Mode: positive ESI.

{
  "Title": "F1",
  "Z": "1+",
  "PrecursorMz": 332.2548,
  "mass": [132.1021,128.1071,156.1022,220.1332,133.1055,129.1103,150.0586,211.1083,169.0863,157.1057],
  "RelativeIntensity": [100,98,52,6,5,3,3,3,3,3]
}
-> Likely formula C16H30N2O4 ([M+NH4]+, ion C16H34N3O4+). Likely class: Carboxylic acids and derivatives. Retention time: 211 s.
Assigned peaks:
  128.1071: C7H14NO+
  132.1021: C6H14NO2+
  156.1022: C8H14NO2+

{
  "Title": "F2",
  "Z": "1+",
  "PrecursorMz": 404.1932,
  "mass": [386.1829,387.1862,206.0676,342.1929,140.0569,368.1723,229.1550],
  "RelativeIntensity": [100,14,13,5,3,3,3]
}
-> Best ion formula, uncertain: C19H26N5O5+. Retention time: 231 s.
Assigned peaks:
  206.0676: C8H8N5O2+
  342.1929: C18H24N5O2+
  386.1829: C19H24N5O4+

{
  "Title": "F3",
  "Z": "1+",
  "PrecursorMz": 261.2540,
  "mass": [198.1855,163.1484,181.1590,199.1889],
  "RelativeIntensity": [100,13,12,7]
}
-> Best ion formula, uncertain: C14H33N2O2+. Retention time: 239 s.
Assigned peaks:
  198.1855: C12H24NO+

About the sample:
Organism or sample type: Bacillus sp. OK061
MS platform: Q Exactive
Method: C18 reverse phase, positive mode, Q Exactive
Medium: R2A
Extract: methanol-water (1:1)
Material: culture supernatant
Strain: Bacillus sp. OK061
Dataset: Populus trees 153 microbial isolates
